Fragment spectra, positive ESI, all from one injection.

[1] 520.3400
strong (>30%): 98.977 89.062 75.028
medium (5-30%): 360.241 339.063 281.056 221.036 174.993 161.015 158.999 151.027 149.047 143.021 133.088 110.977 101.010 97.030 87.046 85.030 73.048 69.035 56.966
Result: Likely siloxane background ion. This scan alone may not settle the call. Estimated probability 0.91. tR 2.5 min.

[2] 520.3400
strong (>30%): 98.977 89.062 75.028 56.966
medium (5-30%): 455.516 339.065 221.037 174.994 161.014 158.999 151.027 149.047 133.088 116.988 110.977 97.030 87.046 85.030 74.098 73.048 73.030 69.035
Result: Likely siloxane background ion. This scan alone may not settle the call. Estimated probability 0.93. tR 2.6 min.

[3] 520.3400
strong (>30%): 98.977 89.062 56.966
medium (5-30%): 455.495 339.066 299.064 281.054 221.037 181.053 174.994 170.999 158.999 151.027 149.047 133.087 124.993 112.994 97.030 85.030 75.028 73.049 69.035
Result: Likely siloxane background ion. This scan alone may not settle the call. Estimated probability 0.93. tR 2.6 min.

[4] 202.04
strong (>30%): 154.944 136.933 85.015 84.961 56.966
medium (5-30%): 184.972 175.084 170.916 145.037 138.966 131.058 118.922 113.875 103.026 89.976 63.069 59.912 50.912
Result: Likely inorganic or metal-containing ion. Estimated probability 0.80. tR 3.1 min.

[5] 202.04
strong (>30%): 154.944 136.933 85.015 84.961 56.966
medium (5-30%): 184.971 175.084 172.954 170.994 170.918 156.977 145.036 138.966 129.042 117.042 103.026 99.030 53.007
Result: Likely inorganic or metal-containing ion. Estimated probability 0.80. tR 3.1 min.

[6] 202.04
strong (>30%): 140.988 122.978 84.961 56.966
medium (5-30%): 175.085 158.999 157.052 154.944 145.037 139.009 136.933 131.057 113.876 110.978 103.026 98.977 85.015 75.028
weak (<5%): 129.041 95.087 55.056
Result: Likely inorganic or metal-containing ion. This scan alone may not settle the call. Estimated probability 0.78. tR 3.6 min.

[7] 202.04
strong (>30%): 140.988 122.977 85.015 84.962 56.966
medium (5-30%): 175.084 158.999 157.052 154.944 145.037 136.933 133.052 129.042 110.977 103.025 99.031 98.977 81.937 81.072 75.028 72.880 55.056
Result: Likely inorganic or metal-containing ion. This scan alone may not settle the call. Estimated probability 0.78. tR 3.7 min.

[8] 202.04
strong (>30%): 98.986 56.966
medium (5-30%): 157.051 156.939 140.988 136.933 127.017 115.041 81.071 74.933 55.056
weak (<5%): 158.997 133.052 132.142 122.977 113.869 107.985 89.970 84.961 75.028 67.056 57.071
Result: Likely inorganic or metal-containing ion. This scan alone may not settle the call. Estimated probability 0.78. tR 3.7 min.

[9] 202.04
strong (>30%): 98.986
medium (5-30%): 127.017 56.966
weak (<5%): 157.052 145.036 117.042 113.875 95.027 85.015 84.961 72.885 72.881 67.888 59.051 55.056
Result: Likely inorganic or metal-containing ion. This scan alone may not settle the call. Estimated probability 0.78. tR 4.0 min.

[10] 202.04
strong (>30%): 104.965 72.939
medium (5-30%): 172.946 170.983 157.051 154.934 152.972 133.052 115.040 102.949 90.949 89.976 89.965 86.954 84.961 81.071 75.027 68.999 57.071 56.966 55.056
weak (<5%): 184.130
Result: Likely inorganic or metal-containing ion. Estimated probability 0.80. tR 5.0 min.

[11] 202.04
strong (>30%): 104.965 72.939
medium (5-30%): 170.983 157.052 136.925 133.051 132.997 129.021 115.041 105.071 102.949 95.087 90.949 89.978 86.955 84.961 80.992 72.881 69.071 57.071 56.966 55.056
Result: Likely inorganic or metal-containing ion. Estimated probability 0.80. tR 5.1 min.

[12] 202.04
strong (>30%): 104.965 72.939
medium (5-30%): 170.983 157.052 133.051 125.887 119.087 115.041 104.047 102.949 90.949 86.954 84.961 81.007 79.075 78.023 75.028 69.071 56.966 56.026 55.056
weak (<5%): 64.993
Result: Likely inorganic or metal-containing ion. Estimated probability 0.80. tR 5.2 min.

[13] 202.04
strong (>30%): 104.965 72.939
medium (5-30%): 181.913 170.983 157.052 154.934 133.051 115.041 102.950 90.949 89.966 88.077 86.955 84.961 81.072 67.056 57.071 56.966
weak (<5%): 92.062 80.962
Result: Likely inorganic or metal-containing ion. Estimated probability 0.80. tR 5.3 min.

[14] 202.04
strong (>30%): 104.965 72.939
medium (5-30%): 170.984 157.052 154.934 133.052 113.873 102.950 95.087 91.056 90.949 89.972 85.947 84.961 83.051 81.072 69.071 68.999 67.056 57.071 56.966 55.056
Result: Likely inorganic or metal-containing ion. Estimated probability 0.80. tR 5.4 min.

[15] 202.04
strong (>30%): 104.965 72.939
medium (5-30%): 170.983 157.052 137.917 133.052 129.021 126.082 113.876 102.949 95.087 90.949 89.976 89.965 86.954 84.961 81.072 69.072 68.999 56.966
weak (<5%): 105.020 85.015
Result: Likely inorganic or metal-containing ion. Estimated probability 0.80. tR 5.4 min.

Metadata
Listed for the study as a whole: Bacteria, Fungi
Acquired on: Q Exactive Plus
Material: building material coupon swab
Setting: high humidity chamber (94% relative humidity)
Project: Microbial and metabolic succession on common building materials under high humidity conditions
